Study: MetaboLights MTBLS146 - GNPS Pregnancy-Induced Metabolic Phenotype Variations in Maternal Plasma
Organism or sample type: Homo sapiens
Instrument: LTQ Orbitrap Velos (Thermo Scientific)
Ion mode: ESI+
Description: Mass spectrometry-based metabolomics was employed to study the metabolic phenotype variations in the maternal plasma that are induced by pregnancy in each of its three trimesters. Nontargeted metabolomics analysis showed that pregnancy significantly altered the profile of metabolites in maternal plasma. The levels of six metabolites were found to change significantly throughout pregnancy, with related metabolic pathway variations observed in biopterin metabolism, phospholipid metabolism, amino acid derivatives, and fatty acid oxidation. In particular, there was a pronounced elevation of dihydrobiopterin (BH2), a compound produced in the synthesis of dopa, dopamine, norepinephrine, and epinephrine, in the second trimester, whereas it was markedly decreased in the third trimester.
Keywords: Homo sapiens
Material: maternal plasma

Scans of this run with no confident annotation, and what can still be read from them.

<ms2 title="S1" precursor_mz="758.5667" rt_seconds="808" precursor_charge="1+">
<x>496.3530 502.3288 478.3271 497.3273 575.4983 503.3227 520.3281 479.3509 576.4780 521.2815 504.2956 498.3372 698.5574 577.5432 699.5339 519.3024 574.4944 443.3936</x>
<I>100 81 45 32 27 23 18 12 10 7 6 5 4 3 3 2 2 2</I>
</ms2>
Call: Ion formula probably C42H81NO8P+. This scan alone may not settle the call.
Peak assignments: m/z 478.3271 C24H49NO6P+ | m/z 479.3509 C25H52O6P+ | m/z 496.3530 C28H51NO4P+ | m/z 498.3372 C27H49NO5P+ | m/z 502.3288 C26H49NO6P+

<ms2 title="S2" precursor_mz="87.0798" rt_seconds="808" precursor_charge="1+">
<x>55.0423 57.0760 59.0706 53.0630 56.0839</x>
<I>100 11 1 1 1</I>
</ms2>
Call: Ion formula probably C5H11O+. This scan alone may not settle the call. Much of the strong signal is not assigned to this ion.

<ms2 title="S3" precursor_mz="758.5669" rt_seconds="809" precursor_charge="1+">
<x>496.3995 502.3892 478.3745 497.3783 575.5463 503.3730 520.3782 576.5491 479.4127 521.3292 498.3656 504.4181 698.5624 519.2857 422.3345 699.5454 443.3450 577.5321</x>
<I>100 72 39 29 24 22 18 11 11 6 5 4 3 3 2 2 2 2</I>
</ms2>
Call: Tentatively the lipid PC 34:2 (C42H80NO8P, [M+H]+). This scan alone may not settle the call.
Peak assignments: m/z 479.4127 C30H55O4+ | m/z 496.3995 C29H54NO5+ | m/z 497.3783 C29H54O4P+ | m/z 504.4181 C28H59NO4P+ | m/z 520.3782 C27H55NO6P+

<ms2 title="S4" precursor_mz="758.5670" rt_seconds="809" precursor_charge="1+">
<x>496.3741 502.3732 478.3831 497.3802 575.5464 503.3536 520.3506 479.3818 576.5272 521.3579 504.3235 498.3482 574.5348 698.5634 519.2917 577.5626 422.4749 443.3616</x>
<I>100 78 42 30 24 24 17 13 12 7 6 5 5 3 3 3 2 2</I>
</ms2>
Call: Tentatively the lipid PC 34:2 (C42H80NO8P, [M+H]+). This scan alone may not settle the call.
Peak assignments: m/z 496.3741 C25H55NO6P+ | m/z 521.3579 C27H54O7P+

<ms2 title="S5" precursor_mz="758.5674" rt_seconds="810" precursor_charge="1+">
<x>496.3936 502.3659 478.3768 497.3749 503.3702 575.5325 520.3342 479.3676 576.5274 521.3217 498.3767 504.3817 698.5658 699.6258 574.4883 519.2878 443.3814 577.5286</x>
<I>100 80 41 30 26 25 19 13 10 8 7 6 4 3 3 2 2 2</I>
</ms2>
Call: Ion formula probably C42H81NO8P+. This scan alone may not settle the call.
Peak assignments: m/z 479.3676 C29H52O3P+ | m/z 496.3936 C29H55NO3P+ | m/z 497.3749 C29H54O4P+ | m/z 502.3659 C27H53NO5P+ | m/z 504.3817 C27H55NO5P+ | m/z 521.3217 C26H50O8P+

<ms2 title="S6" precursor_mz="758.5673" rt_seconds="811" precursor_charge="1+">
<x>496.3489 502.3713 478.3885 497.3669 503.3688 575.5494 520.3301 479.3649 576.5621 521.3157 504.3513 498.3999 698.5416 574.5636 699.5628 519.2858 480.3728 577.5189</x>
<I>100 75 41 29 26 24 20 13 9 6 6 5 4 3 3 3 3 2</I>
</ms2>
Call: Ion formula probably C42H81NO8P+. This scan alone may not settle the call.
Peak assignments: m/z 478.3885 C29H52NO4+ | m/z 479.3649 C29H52O3P+ | m/z 575.5494 C35H76O3P+ | m/z 698.5416 C40H77NO6P+ loss of C2H4O2

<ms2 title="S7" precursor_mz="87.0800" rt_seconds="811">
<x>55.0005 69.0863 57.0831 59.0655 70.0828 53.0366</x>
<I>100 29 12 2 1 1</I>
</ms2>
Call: Ion formula probably C5H11O+. This scan alone may not settle the call. Much of the strong signal is not assigned to this ion.

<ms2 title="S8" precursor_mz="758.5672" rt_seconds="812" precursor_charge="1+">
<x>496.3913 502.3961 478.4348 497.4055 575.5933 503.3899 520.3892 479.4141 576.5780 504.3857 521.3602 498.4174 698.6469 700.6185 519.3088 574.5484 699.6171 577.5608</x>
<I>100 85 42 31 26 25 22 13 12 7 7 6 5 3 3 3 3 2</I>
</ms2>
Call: Probably PC 34:2, C42H80NO8P, as [M+H]+. This scan alone may not settle the call.
Peak assignments: m/z 478.4348 C27H61NO3P+ | m/z 479.4141 C30H55O4+ | m/z 496.3913 C29H55NO3P+ | m/z 498.4174 C29H56NO5+ | m/z 521.3602 C27H54O7P+
